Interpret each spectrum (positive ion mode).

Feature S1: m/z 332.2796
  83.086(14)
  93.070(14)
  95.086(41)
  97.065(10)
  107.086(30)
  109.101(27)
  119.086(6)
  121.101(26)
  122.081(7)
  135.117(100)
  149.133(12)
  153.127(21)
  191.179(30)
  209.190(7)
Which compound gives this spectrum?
Ion C18H38NO4+, likely [M+NH4]+ of C18H34O4; structure open. Estimated probability 0.89. RT 9.7 min.
Peaks: 83.086: C6H11+; 93.070: C7H9+; 95.086: C7H11+; 97.065: C6H9O+; 107.086: C8H11+; 109.101: C8H13+; 119.086: C9H11+; 121.101: C9H13+; 135.117: C10H15+; 149.133: C11H17+; 153.127: C10H17O+
Chance of each structure for C18H34O4 [M+NH4]+: 0.29 CC(C)CC(C)(C#CC(C)(CC(C)C)OCCO)OCCO; 0.71 other

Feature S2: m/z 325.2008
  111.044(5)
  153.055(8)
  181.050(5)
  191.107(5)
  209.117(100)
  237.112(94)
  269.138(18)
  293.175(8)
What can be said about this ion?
Ion C18H29O5+, likely [M+H]+ of C18H28O5; structure open. Estimated probability 0.84. RT 10.2 min.
Peaks: 111.044: C6H7O2+; 153.055: C8H9O3+; 181.050: C9H9O4+; 191.107: C12H15O2+; 209.117: C12H17O3+; 237.112: C13H17O4+ loss of C5H12O; 269.138: C14H21O5+ loss of C4H8; 293.175: C17H25O4+ loss of CH4O

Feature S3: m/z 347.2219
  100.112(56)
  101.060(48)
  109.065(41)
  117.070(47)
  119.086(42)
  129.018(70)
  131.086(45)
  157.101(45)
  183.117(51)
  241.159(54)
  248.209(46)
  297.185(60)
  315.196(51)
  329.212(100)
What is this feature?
Ion C21H31O4+, likely [M+H]+ of C21H30O4; structure open. Estimated probability 0.74. RT 9.7 min.
Peaks: 101.060: C5H9O2+; 109.065: C7H9O+; 117.070: C9H9+; 119.086: C9H11+; 129.018: C5H5O4+; 131.086: C10H11+; 157.101: C12H13+; 183.117: C14H15+; 241.159: C17H21O+; 297.185: C20H25O2+ loss of CH6O2; 315.196: C20H27O3+ loss of CH4O; 329.212: C21H29O3+ loss of H2O
Chance of each structure for C21H30O4 [M+H]+: 0.16 Corticosterone, CC12CCC(=O)C=C1CCC1C2C(O)CC2(C)C(C(=O)CO)CCC12; 0.84 other

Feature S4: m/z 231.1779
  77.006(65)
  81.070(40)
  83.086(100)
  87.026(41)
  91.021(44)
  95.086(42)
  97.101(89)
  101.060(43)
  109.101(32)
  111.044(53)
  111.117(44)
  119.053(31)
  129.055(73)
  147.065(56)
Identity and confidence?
Fragments with one fitting formula: 111.117 C8H15+, 97.101 C7H13+, 83.086 C6H11+. RT 9.9 min.

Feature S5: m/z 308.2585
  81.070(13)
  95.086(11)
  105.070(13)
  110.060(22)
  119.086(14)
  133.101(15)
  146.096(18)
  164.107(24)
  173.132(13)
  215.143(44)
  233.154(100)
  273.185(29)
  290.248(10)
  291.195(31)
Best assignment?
Ion formula probably C19H34NO2+. RT 9.4 min.

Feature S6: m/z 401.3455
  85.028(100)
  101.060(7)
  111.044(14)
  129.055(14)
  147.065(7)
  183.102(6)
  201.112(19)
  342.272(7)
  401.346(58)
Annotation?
Ion formula probably C23H46NO4+. The selected precursor is its M+1 isotope peak. Estimated probability 0.65. RT 10.2 min.

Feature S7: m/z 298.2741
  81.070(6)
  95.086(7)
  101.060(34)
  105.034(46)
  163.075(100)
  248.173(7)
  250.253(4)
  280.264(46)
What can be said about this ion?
Composition C18H36NO2+; not identified further. RT 9.6 min.

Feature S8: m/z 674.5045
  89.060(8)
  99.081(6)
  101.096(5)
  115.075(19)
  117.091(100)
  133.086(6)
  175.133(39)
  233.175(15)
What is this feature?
[M+NH4]+ of C33H68O12, probably PPG (11), CC(O)COC(C)COC(C)COC(C)COC(C)COC(C)COC(C)COC(C)COC(C)COC(C)COC(C)CO. Estimated probability 0.71. RT 9.7 min.
Peaks: 89.060: C4H9O2+ (*COC(C)CO); 99.081: C6H11O+; 101.096: C6H13O+; 115.075: C6H11O2+; 117.091: C6H13O2+; 133.086: C6H13O3+; 175.133: C9H19O3+; 233.175: C12H25O4+
Chance of each structure for C33H68O12 [M+NH4]+: 0.71 PPG (11), CC(O)COC(C)COC(C)COC(C)COC(C)COC(C)COC(C)COC(C)COC(C)COC(C)COC(C)CO; 0.29 other

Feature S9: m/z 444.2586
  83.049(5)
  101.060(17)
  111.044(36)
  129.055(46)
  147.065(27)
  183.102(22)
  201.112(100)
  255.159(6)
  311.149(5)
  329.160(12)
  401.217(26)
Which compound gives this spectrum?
Ion formula probably C20H39NNaO8+. Another ion of the same compound would help confirm this. Estimated probability 0.63. RT 9.6 min.
Peaks: 83.049: C5H7O+; 101.060: C5H9O2+; 111.044: C6H7O2+; 129.055: C6H9O3+; 147.065: C6H11O4+; 183.102: C10H15O3+; 201.112: C10H17O4+; 255.159: C14H23O4+

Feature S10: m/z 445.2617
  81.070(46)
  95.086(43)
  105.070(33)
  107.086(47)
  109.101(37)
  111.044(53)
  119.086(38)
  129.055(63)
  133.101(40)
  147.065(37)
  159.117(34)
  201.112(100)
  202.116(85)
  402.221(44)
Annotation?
Fragments with one fitting formula: 159.117 C12H15+, 147.065 C6H11O4+, 133.101 C10H13+, 129.055 C6H9O3+, 119.086 C9H11+, 111.044 C6H7O2+, 109.101 C8H13+, 107.086 C8H11+, 105.070 C8H9+, 95.086 C7H11+, 81.070 C6H9+. RT 9.6 min.

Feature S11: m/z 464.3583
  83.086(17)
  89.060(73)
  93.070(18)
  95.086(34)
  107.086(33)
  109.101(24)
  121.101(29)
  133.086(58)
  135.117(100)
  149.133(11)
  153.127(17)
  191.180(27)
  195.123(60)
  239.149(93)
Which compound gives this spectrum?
Ion C24H50NO7+, likely [M+NH4]+ of C24H46O7; structure open. Estimated probability 0.86. RT 9.9 min.
Peaks: 83.086: C6H11+; 93.070: C7H9+; 95.086: C7H11+; 107.086: C8H11+; 109.101: C8H13+; 121.101: C9H13+; 135.117: C10H15+; 149.133: C11H17+; 153.127: C10H17O+; 191.180: C14H23+; 195.123: C8H19O5+; 239.149: C10H23O6+

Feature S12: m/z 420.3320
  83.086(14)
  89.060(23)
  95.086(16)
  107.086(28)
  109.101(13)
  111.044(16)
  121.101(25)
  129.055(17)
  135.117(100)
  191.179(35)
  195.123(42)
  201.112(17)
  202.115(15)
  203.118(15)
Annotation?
Ion C22H46NO6+, likely [M+NH4]+ of C22H42O6; structure open. Estimated probability 0.87. RT 9.8 min.
Peaks: 83.086: C6H11+; 95.086: C7H11+; 107.086: C8H11+; 109.101: C8H13+; 111.044: C6H7O2+; 121.101: C9H13+; 129.055: C6H9O3+; 135.117: C10H15+; 191.179: C14H23+; 195.123: C8H19O5+; 201.112: C10H17O4+

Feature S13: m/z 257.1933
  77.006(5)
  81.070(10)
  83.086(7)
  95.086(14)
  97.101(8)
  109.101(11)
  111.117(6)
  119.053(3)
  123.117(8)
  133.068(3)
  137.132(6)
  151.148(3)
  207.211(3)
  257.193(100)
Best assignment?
Ion C15H29OS+, likely [M+H]+ of C15H28OS; structure open. Estimated probability 0.90. RT 10.2 min.
Peaks: 77.006: C2H5OS+; 81.070: C6H9+; 83.086: C6H11+; 95.086: C7H11+; 97.101: C7H13+; 109.101: C8H13+; 111.117: C8H15+; 119.053: C5H11OS+; 123.117: C9H15+; 133.068: C6H13OS+; 137.132: C10H17+; 151.148: C11H19+; 207.211: C15H27+ loss of H2OS; 257.193: C15H29OS+ precursor

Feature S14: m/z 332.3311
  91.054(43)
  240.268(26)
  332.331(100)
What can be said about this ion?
Tentatively Benzyl-dimethyl-tetradecylammonium, CCCCCCCCCCCCCC[N+](C)(C)Cc1ccccc1 or a related isomer (C23H42N, [M]+). Estimated probability 0.60. RT 10.2 min.
Peaks: 91.054: C7H7+; 240.268: C16H34N+ loss of C7H8; 332.331: C23H42N+ precursor
Chance of each structure: 0.60 Benzyl-dimethyl-tetradecylammonium, CCCCCCCCCCCCCC[N+](C)(C)Cc1ccccc1 as [M]+; 0.03 Piptamine(antibiotic), CCCCCCCCCCCCCCCN(C)Cc1ccccc1 as [M+H]+; 0.03 N-benzyl-14-methylpentadecan-1-amine, CC(C)CCCCCCCCCCCCCNCc1ccccc1 as [M+H]+; 0.34 other

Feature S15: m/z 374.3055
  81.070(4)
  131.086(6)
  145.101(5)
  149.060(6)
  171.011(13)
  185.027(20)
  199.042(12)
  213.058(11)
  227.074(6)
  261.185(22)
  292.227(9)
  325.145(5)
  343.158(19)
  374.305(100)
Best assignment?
Ion formula probably C24H40NO2+. A better scan would help confirm this. RT 9.6 min.

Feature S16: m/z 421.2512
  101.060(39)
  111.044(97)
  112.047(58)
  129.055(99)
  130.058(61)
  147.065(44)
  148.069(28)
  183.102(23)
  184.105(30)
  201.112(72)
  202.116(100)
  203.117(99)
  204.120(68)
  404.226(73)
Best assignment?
Likely magnesium adduct ion: MgC18H39NO8+. Estimated probability 0.69. RT 9.6 min.

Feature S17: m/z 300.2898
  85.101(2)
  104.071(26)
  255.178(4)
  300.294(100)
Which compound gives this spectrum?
Formula candidates: C18H38NO2+, score 0.82. If right, neutral C18H37NO2, [M+H]+. If C18H38NO2+: peaks explained: 104.071 C4H10NO2+, 85.101 C6H13+. RT 9.9 min.

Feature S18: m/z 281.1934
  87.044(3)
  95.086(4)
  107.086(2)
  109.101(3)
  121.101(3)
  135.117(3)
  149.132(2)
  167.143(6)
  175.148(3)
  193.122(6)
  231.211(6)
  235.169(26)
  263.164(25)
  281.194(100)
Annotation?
Fragments with one fitting formula: 167.143 C11H19O+, 149.132 C11H17+, 135.117 C10H15+, 121.101 C9H13+, 109.101 C8H13+, 107.086 C8H11+, 95.086 C7H11+. RT 10.1 min.

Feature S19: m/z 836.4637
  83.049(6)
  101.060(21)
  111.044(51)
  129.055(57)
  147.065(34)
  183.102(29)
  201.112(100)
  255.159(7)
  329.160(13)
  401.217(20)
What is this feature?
Ion C40H70NO17+, likely [M+NH4]+ of C40H66O17; structure open. Estimated probability 0.81. RT 10.0 min.
Peaks: 83.049: C5H7O+; 101.060: C5H9O2+; 111.044: C6H7O2+; 129.055: C6H9O3+; 147.065: C6H11O4+; 183.102: C10H15O3+; 201.112: C10H17O4+; 255.159: C14H23O4+; 329.160: C16H25O7+; 401.217: C20H33O8+
Chance of each structure for C40H66O17 [M+NH4]+: 0.20 O=C(O)CCCCC(=O)OCCCCOC(=O)CCCCC(=O)OCCCCOC(=O)CCCCC(=O)OCCCCOC(=O)CCCCC(=O)OCCCCO (in silico); 0.80 other

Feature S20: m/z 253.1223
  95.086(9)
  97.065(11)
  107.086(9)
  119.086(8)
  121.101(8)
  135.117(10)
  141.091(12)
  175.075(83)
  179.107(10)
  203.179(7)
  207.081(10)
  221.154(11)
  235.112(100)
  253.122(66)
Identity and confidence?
Ion C17H17O2+, likely [M+H]+ of C17H16O2; structure open. A better scan would help confirm this. Estimated probability 0.80. RT 9.9 min.
Peaks: 95.086: C7H11+; 97.065: C6H9O+; 107.086: C8H11+; 119.086: C9H11+; 121.101: C9H13+; 175.075: C11H11O2+ loss of C6H6; 207.081: C15H11O+ loss of C2H6O; 235.112: C17H15O+ loss of H2O; 253.122: C17H17O2+ precursor

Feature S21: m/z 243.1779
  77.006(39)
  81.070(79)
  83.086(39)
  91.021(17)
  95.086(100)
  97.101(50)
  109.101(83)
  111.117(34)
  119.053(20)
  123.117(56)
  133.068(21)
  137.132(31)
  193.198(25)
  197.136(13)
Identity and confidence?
Neutral losses: C2H6O to 197.136. Formula candidates: C14H27OS+, score 0.86. If C14H27OS+: assigned ions: 197.136 C12H21S+, 137.132 C10H17+, 133.068 C6H13OS+, 123.117 C9H15+, 119.053 C5H11OS+, 111.117 C8H15+, 109.101 C8H13+, 97.101 C7H13+, 95.086 C7H11+, 91.021 C3H7OS+, 83.086 C6H11+, 81.070 C6H9+, 77.006 C2H5OS+. RT 10.0 min.

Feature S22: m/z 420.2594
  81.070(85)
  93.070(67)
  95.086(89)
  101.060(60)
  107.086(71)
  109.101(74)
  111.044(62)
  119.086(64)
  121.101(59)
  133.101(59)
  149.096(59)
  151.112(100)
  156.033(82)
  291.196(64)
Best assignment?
Ion formula probably C20H38NO8+. Estimated probability 0.58. RT 9.5 min.
Peaks: 81.070: C6H9+; 93.070: C7H9+; 95.086: C7H11+; 101.060: C5H9O2+; 107.086: C8H11+; 109.101: C8H13+; 111.044: C6H7O2+; 119.086: C9H11+; 121.101: C9H13+; 133.101: C10H13+; 149.096: C10H13O+; 151.112: C10H15O+; 291.196: C18H27O3+

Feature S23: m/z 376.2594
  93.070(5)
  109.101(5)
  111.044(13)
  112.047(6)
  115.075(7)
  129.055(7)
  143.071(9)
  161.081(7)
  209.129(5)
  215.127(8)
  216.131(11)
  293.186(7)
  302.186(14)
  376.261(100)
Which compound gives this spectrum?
Ion C21H34N3O3+, likely [M+H]+ of C21H33N3O3; structure open. Estimated probability 0.71. RT 9.5 min.
Peaks: 93.070: C7H9+; 109.101: C8H13+; 111.044: C6H7O2+; 115.075: C6H11O2+; 129.055: C6H9O3+; 143.071: C7H11O3+; 209.129: C11H17N2O2+; 293.186: C16H25N2O3+ loss of C5H9N; 302.186: C17H24N3O2+ loss of C4H10O; 376.261: C21H34N3O3+ precursor
Chance of each structure for C21H33N3O3 [M+H]+: 0.23 CC(C)(C)C(=O)Nc1cc(NC(=O)C(C)(C)C)cc(NC(=O)C(C)(C)C)c1; 0.77 other

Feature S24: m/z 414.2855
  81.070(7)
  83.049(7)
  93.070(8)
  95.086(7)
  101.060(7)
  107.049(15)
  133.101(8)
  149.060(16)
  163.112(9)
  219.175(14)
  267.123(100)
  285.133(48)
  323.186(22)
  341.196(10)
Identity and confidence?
Composition C22H40NO6+; not identified further. Some main peaks are unassigned, so the spectrum may be mixed. RT 9.5 min.

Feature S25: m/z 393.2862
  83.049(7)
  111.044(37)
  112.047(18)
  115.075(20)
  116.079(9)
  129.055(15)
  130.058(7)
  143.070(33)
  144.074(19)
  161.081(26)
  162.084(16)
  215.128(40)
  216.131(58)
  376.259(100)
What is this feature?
Ion formula probably C21H37N4O3+. Estimated probability 0.61. RT 9.5 min.
Peaks: 83.049: C5H7O+; 111.044: C6H7O2+; 115.075: C6H11O2+; 129.055: C6H9O3+; 143.070: C7H11O3+; 376.259: C21H34N3O3+ loss of NH3
Chance of each structure for C21H33N3O3 [M+NH4]+: 0.43 CC(C)(C)C(=O)Nc1cc(NC(=O)C(C)(C)C)cc(NC(=O)C(C)(C)C)c1; 0.57 other

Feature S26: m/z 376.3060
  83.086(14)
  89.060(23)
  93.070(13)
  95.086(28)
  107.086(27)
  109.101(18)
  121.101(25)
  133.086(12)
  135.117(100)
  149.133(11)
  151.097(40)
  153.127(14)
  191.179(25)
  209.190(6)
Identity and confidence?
Ion C20H42NO5+, likely [M+NH4]+ of C20H38O5; structure open. Estimated probability 0.89. RT 9.8 min.
Peaks: 83.086: C6H11+; 93.070: C7H9+; 95.086: C7H11+; 107.086: C8H11+; 109.101: C8H13+; 121.101: C9H13+; 135.117: C10H15+; 149.133: C11H17+; 151.097: C6H15O4+; 153.127: C10H17O+; 191.179: C14H23+

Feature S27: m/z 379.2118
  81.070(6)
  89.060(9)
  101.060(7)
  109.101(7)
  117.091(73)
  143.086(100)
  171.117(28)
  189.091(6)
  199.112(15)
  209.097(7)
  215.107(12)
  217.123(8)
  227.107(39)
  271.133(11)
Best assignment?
Ion C21H31O6+, likely [M+H]+ of C21H30O6; structure open. Estimated probability 0.72. RT 9.5 min.
Peaks: 81.070: C6H9+; 101.060: C5H9O2+; 109.101: C8H13+; 117.091: C6H13O2+; 143.086: C11H11+; 171.117: C13H15+; 189.091: C12H13O2+; 199.112: C14H15O+; 215.107: C14H15O2+; 217.123: C14H17O2+

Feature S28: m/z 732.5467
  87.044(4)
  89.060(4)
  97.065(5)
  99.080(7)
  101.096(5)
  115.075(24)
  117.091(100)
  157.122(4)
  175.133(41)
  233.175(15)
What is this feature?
[M+NH4]+ of C36H74O13; best candidate, uncertain: PPG (12), CC(O)COC(C)COC(C)COC(C)COC(C)COC(C)COC(C)COC(C)COC(C)COC(C)COC(C)COC(C)CO. Estimated probability 0.69. RT 10.0 min.
Peaks: 87.044: C4H7O2+; 89.060: C4H9O2+; 97.065: C6H9O+; 99.080: C6H11O+; 101.096: C6H13O+; 115.075: C6H11O2+; 117.091: C6H13O2+; 157.122: C9H17O2+; 175.133: C9H19O3+; 233.175: C12H25O4+
Chance of each structure for C36H74O13 [M+NH4]+: 0.69 PPG (12), CC(O)COC(C)COC(C)COC(C)COC(C)COC(C)COC(C)COC(C)COC(C)COC(C)COC(C)COC(C)CO; 0.05 OCCCOCCCOCCCOCCCOCCCOCCCOCCCOCCCOCCCOCCCOCCCOCCCO; 0.26 other

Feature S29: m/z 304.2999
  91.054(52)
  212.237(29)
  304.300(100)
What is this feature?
Benzododecinium, CCCCCCCCCCCC[N+](C)(C)Cc1ccccc1 or a close isomer (C21H38N, [M]+). Estimated probability 0.97. RT 9.8 min.
Peaks: 91.054: C7H7+; 212.237: C14H30N+ loss of C7H8; 304.300: C21H38N+ precursor
Chance of each structure for C21H38N [M]+: 0.97 Benzododecinium, CCCCCCCCCCCC[N+](C)(C)Cc1ccccc1; 0.03 other

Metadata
Source given for the study: environmental samples
Instrument: Q Exactive
Study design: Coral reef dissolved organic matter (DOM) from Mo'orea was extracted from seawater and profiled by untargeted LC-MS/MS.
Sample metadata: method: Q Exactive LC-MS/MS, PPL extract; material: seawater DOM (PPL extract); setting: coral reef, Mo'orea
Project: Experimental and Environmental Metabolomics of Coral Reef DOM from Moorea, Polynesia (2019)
